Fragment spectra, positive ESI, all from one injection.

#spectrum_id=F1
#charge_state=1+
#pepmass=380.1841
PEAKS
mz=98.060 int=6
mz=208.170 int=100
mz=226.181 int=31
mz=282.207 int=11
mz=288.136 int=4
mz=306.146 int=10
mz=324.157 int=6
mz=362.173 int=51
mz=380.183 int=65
Precursor loses H2O to 362.173, H3PO4 to 282.207. Fragments with one fitting formula: 98.060 C5H8NO+. Candidate ion formulas, none certain: C16H31NO7P+ (97% of fragment height); C21H27NNaO4+ (91% of fragment height). Elutes at 6.6 min.

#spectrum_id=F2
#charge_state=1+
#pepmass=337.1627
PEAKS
mz=109.065 int=3 C7H9O+
mz=161.097 int=3 C11H13O+ (C5H13NaO5 lost)
mz=193.084 int=30 C9H14NaO3+ (C7H12O3 lost)
mz=209.079 int=4 C9H14NaO4+ (C7H12O2 lost)
mz=231.137 int=5 C13H20NaO2+ (C3H6O4 lost)
mz=249.146 int=36 C13H22NaO3+ (C3H4O3 lost)
mz=277.142 int=10 C14H22NaO4+ (C2H4O2 lost)
mz=301.143 int=4
mz=319.153 int=11 C16H24NaO5+ (H2O lost)
mz=337.163 int=100 precursor
Tentative composition C16H26NaO6+. This scan alone may not settle the call. Confidence 0.72. Elutes at 5.1 min.

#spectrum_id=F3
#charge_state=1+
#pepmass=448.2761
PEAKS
mz=87.044 int=100 C4H7O2+
mz=89.060 int=18 C4H9O2+
mz=95.049 int=5 C6H7O+
mz=113.060 int=17 C6H9O2+
mz=131.071 int=17 C6H11O3+
mz=133.086 int=10 C6H13O3+
mz=157.086 int=5 C8H13O3+
mz=175.096 int=6 C8H15O4+
mz=219.123 int=5 C10H19O5+
mz=395.229 int=6 C18H35O9+ (2 H2O + NH3 lost)
Tentative composition C18H42NO11+. Confidence 0.66. Elutes at 3.7 min.

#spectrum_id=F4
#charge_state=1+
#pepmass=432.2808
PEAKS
mz=87.044 int=31 C4H7O2+
mz=89.060 int=100 C4H9O2+ (piece *CCOCCO)
mz=95.049 int=5 C6H7O+
mz=107.132 int=4
mz=122.072 int=5
mz=133.086 int=75 C6H13O3+ (piece *CCOCCOCCO)
mz=137.061 int=4 C8H9O2+
mz=177.113 int=24 C8H17O4+ (piece *CCOCCOCCOCCO)
mz=371.228 int=44 C16H35O9+ (piece *OCCOCCOCCOCCOCCOCCOCCOCCO)
mz=397.156 int=7
Likely Nonaethylene glycol, OCCOCCOCCOCCOCCOCCOCCOCCOCCO (C18H38O10, [M+NH4]+). Confidence 0.85. Elutes at 3.6 min.
Possible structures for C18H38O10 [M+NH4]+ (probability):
Nonaethylene glycol, OCCOCCOCCOCCOCCOCCOCCOCCOCCO (0.85)
none of these (0.15)

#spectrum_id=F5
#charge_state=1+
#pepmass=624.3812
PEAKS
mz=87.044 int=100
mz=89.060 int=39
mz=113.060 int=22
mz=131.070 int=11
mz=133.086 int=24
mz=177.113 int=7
Fragments with one fitting formula: 133.086 C6H13O3+, 131.070 C6H11O3+, 113.060 C6H9O2+, 89.060 C4H9O2+, 87.044 C4H7O2+. Often a marker: 133.086 (polyethylene glycol unit), 89.060 (polyethylene glycol unit); isomers are possible. Elutes at 4.5 min.

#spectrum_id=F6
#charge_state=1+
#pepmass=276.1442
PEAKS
mz=111.044 int=41 C6H7O2+ (C6H15NO4 lost)
mz=111.081 int=41 C7H11O+ (C5H11NO5 lost)
mz=113.060 int=28 C6H9O2+ (C6H13NO4 lost)
mz=125.096 int=38 C8H13O+ (C4H9NO5 lost)
mz=153.091 int=33 C9H13O2+ (C3H9NO4 lost)
mz=171.102 int=100 C9H15O3+ (C3H7NO3 lost)
mz=198.113 int=60 C10H16NO3+ (C2H6O3 lost)
mz=199.097 int=53 C10H15O4+ (C2H7NO2 lost)
mz=216.143 int=32
mz=241.108 int=64 C12H17O5+ (H2O + NH3 lost)
Tentative composition C12H22NO6+. This scan alone may not settle the call. Confidence 0.79. Elutes at 5.3 min.

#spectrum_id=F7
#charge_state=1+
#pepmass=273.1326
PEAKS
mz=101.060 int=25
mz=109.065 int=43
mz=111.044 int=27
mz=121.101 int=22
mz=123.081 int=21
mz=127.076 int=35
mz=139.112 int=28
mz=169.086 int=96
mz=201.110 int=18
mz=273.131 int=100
Precursor loses C6H10O4 to 127.076. Candidate ion formulas, none certain: C13H21O6+ (92% of fragment height). If right, neutral C13H20O6, [M+H]+. If C13H21O6+: fragment formulas: 169.086 C9H13O3+, 139.112 C9H15O+, 127.076 C7H11O2+, 123.081 C8H11O+, 121.101 C9H13+, 111.044 C6H7O2+, 109.065 C7H9O+, 101.060 C5H9O2+. Elutes at 3.9 min.

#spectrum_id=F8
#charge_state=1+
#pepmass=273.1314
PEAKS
mz=101.060 int=14 C5H9O2+ (C6H13NaO4 lost)
mz=109.065 int=25 C7H9O+ (C4H13NaO5 lost)
mz=111.044 int=15 C6H7O2+ (C5H15NaO4 lost)
mz=121.101 int=11 C9H13+ (C2H9NaO6 lost)
mz=123.081 int=12 C8H11O+ (C3H11NaO5 lost)
mz=127.076 int=21 C7H11O2+ (C4H11NaO4 lost)
mz=139.112 int=14 C9H15O+ (C2H7NaO5 lost)
mz=169.086 int=55 C9H13O3+ (C2H9NaO3 lost)
mz=201.110 int=16 C8H18NaO4+ (C3H4O2 lost)
mz=273.131 int=100 precursor
Tentative composition C11H22NaO6+. Class: Carboxylic acids and derivatives. This scan alone may not settle the call. Confidence 0.80. Elutes at 3.9 min.

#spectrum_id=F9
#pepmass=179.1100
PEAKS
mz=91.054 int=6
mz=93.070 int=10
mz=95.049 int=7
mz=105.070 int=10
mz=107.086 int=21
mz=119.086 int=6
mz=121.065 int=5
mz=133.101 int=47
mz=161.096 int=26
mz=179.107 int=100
No confident match or formula. Elutes at 4.6 min.

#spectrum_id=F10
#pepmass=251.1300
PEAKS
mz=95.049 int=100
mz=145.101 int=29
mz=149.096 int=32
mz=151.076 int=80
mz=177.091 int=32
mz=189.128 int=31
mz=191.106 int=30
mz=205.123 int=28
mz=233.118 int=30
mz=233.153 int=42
Fragments with one fitting formula: 149.096 C10H13O+, 145.101 C11H13+. Elutes at 5.3 min.

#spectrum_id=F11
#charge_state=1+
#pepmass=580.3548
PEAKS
mz=87.044 int=100 C4H7O2+
mz=89.060 int=39 C4H9O2+
mz=95.049 int=6 C6H7O+
mz=113.060 int=28 C6H9O2+
mz=131.071 int=13 C6H11O3+
mz=133.086 int=29 C6H13O3+
mz=157.086 int=7 C8H13O3+
mz=175.097 int=6 C8H15O4+
mz=177.113 int=6 C8H17O4+
Tentative composition C24H54NO14+. Class: Organooxygen compounds. Confidence 0.66. Elutes at 4.3 min.
Possible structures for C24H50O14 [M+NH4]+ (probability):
OCCOCCOCCOCCOCCOCCOCCOCCOCCOCCOCCOCCOO (0.20)
OCCOCCOCCOCCOCCOCCOOCCOCCOCCOCCOCCOCCO (0.04)
none of these (0.76)

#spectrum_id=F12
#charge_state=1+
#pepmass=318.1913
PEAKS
mz=97.065 int=14 C6H9O+
mz=115.076 int=100 C6H11O2+
mz=133.102 int=15 C10H13+ (C5H15NO6 lost)
mz=163.076 int=18 C10H11O2+ (C5H17NO4 lost)
mz=179.106 int=20
mz=181.085 int=14
mz=265.107 int=24
mz=300.130 int=15
mz=301.089 int=16
mz=301.128 int=24
Tentative composition C15H28NO6+. This scan alone may not settle the call. Confidence 0.80. Elutes at 3.6 min.

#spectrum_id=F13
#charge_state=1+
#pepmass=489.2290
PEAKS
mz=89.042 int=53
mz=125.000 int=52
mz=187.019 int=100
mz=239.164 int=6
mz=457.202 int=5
Candidate ion formulas, none certain: C25H38NaO6S+ (92% of fragment height). Elutes at 6.4 min.

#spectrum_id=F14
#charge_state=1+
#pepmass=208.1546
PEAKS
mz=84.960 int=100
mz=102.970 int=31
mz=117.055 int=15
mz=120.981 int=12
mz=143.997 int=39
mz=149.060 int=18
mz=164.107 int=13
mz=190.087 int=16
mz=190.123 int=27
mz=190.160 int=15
Tentative composition C9H22NO4+. The call may need more than this one scan. Some main peaks are unassigned, so the spectrum may be mixed. Elutes at 3.7 min.

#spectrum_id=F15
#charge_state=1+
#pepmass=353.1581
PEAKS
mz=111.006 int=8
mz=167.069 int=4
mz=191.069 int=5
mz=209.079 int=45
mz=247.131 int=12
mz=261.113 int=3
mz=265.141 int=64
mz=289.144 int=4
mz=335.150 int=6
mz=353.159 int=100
Tentative composition C18H25O7+. This scan alone may not settle the call. Elutes at 4.1 min.

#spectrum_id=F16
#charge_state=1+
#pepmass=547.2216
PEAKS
mz=91.054 int=20 C7H7+
mz=131.086 int=51 C10H11+
mz=133.101 int=21 C10H13+
mz=145.101 int=74 C11H13+
mz=169.101 int=21 C13H13+
mz=187.148 int=37 C14H19+
mz=201.164 int=25 C15H21+
mz=211.148 int=63 C16H19+
mz=229.159 int=100 C16H21O+
mz=321.207 int=60 C19H29O4+
Tentatively the lipid SQMG 16:5 (C25H38O11S, [M+H]+). Confidence 0.51. Elutes at 6.7 min.

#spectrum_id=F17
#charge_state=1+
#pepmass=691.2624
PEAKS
mz=241.098 int=18 C14H13N2O2+
mz=283.108 int=71 C16H15N2O3+
mz=301.118 int=29 C16H17N2O4+
mz=315.134 int=100 C17H19N2O4+
mz=325.082 int=10 C17H13N2O5+
mz=385.104 int=21 C19H17N2O7+
mz=403.114 int=8 C19H19N2O8+
mz=436.189 int=8
mz=659.233 int=16 C34H35N4O10+ (CH4O lost)
mz=673.251 int=16 C35H37N4O10+ (H2O lost)
Tentative composition C35H39N4O11+. Confidence 0.67. Elutes at 6.8 min.

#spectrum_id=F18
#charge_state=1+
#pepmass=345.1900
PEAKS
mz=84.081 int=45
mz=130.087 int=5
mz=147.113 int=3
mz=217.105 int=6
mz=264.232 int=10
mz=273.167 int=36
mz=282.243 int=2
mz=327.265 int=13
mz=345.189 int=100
Fragments with one fitting formula: 147.113 C6H15N2O2+, 130.087 C6H12NO2+, 84.081 C5H10N+. Often a marker: 84.081 (lysine or pipecolate immonium); isomers are possible. Elutes at 5.5 min.

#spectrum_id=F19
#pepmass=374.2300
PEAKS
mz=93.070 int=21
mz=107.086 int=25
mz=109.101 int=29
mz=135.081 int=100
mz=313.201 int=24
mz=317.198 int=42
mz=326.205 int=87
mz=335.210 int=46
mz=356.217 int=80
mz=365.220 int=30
Fragments with one fitting formula: 135.081 C9H11O+, 109.101 C8H13+, 107.086 C8H11+, 93.070 C7H9+. Elutes at 5.7 min.

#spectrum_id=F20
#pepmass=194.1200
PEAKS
mz=106.065 int=3 C7H8N+ (C4H8O2 lost)
mz=107.049 int=4 C7H7O+ (C4H9NO lost)
mz=134.060 int=3 C8H8NO+ (C3H8O lost)
mz=135.044 int=43 C8H7O2+ (C3H9N lost)
mz=148.075 int=4 C9H10NO+ (C2H6O lost)
mz=152.071 int=9 C8H10NO2+ (C3H6 lost)
mz=162.055 int=4
mz=176.071 int=5
mz=194.118 int=100 precursor
C11H16NO2+; most likely C11H15NO2 as [M+H]+. No structure assigned. Confidence 0.85. Elutes at 3.5 min.
Possible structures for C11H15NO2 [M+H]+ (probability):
1,3-Benzodioxolylbutanamine, CCC(N)Cc1ccc2c(c1)OCO2 (0.04)
CNC(C)Cc1cccc(C(=O)O)c1 (in silico) (0.03)
2-phenyl-2-(propan-2-ylamino)acetic acid, CC(C)NC(C(=O)O)c1ccccc1 (0.03)
none of these (0.90)

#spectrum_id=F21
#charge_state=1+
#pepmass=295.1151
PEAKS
mz=163.112 int=4 C11H15O+ (C2H5NaO5 lost)
mz=203.107 int=4 C13H15O2+ (H5NaO4 lost)
mz=207.100 int=8 C10H16NaO3+ (C3H4O3 lost)
mz=231.100 int=5 C12H16NaO3+ (CH2O2 + H2O lost)
mz=237.110 int=12 C11H18NaO4+ (C2H2O2 lost)
mz=245.129 int=14
mz=249.110 int=5 C12H18NaO4+ (CH2O2 lost)
mz=263.139 int=21
mz=277.107 int=6
mz=295.116 int=100 precursor
Tentative composition C13H20NaO6+. This scan alone may not settle the call. Confidence 0.80. Elutes at 4.0 min.

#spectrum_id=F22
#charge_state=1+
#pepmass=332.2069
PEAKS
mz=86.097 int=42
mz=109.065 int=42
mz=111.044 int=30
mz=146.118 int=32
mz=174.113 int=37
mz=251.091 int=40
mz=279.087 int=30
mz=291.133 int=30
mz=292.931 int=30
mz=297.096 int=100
Tentative composition C16H30NO6+. This scan alone may not settle the call. Elutes at 3.7 min.

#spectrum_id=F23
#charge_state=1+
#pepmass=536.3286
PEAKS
mz=87.044 int=100 C4H7O2+
mz=89.060 int=32 C4H9O2+
mz=113.060 int=24 C6H9O2+
mz=131.071 int=13 C6H11O3+
mz=133.086 int=21 C6H13O3+
mz=157.086 int=5 C8H13O3+
mz=175.097 int=5 C8H15O4+
mz=177.112 int=8 C8H17O4+
mz=184.074 int=4
C22H50NO13+; most likely C22H46O13 as [M+NH4]+. No structure assigned. Class: Organooxygen compounds. Confidence 0.84. Elutes at 4.1 min.

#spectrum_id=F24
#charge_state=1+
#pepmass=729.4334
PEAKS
mz=105.070 int=7 C8H9+
mz=107.086 int=21 C8H11+
mz=110.096 int=19 C7H12N+
mz=135.081 int=57 C9H11O+
mz=135.117 int=7 C10H15+
mz=159.117 int=7 C12H15+
mz=195.118 int=7 C15H15+
mz=675.401 int=28 C40H55N2O7+ (3 H2O lost)
mz=693.411 int=58 C40H57N2O8+ (2 H2O lost)
mz=711.423 int=100 C40H59N2O9+ (H2O lost)
C40H61N2O10+; most likely C40H60N2O10 as [M+H]+. No structure assigned. This scan alone may not settle the call. Confidence 0.71. Elutes at 5.6 min.

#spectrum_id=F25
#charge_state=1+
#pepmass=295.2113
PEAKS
mz=103.075 int=100 C5H11O2+ (C9H20O4 lost)
mz=107.086 int=24 C8H11+ (C6H20O6 lost)
mz=117.091 int=43 C6H13O2+ (C8H18O4 lost)
mz=151.076 int=23 C9H11O2+ (C5H20O4 lost)
mz=189.091 int=23
mz=203.107 int=26
mz=217.086 int=20
mz=235.096 int=20
mz=277.102 int=22
mz=295.209 int=20 precursor
C14H31O6+; most likely C14H30O6 as [M+H]+. No structure assigned. Confidence 0.90. Elutes at 4.9 min.

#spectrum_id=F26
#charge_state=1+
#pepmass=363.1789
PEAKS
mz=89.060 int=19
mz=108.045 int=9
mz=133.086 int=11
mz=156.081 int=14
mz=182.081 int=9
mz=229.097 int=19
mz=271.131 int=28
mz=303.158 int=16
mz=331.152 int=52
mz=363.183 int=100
Tentative composition C20H27O6+. The call may need more than this one scan. Elutes at 4.8 min.

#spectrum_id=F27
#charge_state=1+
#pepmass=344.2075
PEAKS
mz=85.029 int=14 C4H5O2+
mz=125.096 int=25 C8H13O+
mz=137.097 int=24 C9H13O+
mz=179.107 int=21 C11H15O2+ (C6H15NO4 lost)
mz=183.102 int=15 C10H15O3+ (C7H15NO3 lost)
mz=197.118 int=16 C11H17O3+ (C6H13NO3 lost)
mz=207.102 int=18
mz=221.118 int=26
mz=225.113 int=32 C12H17O4+ (C5H13NO2 lost)
mz=239.128 int=100 C13H19O4+ (C4H11NO2 lost)
C17H30NO6+; most likely C17H26O6 as [M+NH4]+. No structure assigned. Confidence 0.78. Elutes at 6.1 min.

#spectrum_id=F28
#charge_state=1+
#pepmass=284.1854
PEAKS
mz=85.029 int=15 C4H5O2+ (C11H21NO2 lost)
mz=125.096 int=35 C8H13O+ (C7H13NO3 lost)
mz=137.096 int=36 C9H13O+ (C6H13NO3 lost)
mz=139.076 int=13 C8H11O2+ (C7H15NO2 lost)
mz=163.076 int=14
mz=179.107 int=24 C11H15O2+ (C4H11NO2 lost)
mz=197.118 int=20 C11H17O3+ (C4H9NO lost)
mz=221.118 int=43 C13H17O3+ (C2H9NO lost)
mz=239.128 int=100 C13H19O4+ (C2H7N lost)
mz=284.186 int=13 precursor
Tentative composition C15H26NO4+. This scan alone may not settle the call. Confidence 0.52. Elutes at 6.1 min.

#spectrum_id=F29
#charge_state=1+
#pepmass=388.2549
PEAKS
mz=89.060 int=100 C4H9O2+ (piece *CCOCCO)
mz=133.086 int=77 C6H13O3+ (piece *CCOCCOCCO)
mz=136.062 int=41
mz=177.112 int=29 C8H17O4+ (piece *CCOCCOCCOCCO)
mz=206.104 int=8
mz=271.097 int=11
mz=324.098 int=11
mz=335.113 int=13
mz=353.124 int=32
mz=371.228 int=11 C16H35O9+ (NH3 lost)
Likely Octaethylene glycol, OCCOCCOCCOCCOCCOCCOCCOCCO (C16H34O9, [M+NH4]+). Confidence 0.83. Elutes at 3.6 min.
Possible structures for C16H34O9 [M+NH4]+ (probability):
Octaethylene glycol, OCCOCCOCCOCCOCCOCCOCCOCCO (0.83)
none of these (0.17)

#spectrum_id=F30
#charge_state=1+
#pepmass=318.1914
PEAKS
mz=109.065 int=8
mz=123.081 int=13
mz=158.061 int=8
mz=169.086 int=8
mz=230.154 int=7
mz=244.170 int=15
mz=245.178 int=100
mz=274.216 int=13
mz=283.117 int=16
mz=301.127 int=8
The ion is C15H28NO6+. This scan alone may not settle the call. Elutes at 3.9 min.

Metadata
Sample origin: Pseudo-nitzschia delicatissima
MS platform: Q-Exactive
Material: culture dissolved organic matter
Extract: unfiltered
Title: Pseudonitzschia Metabolomes
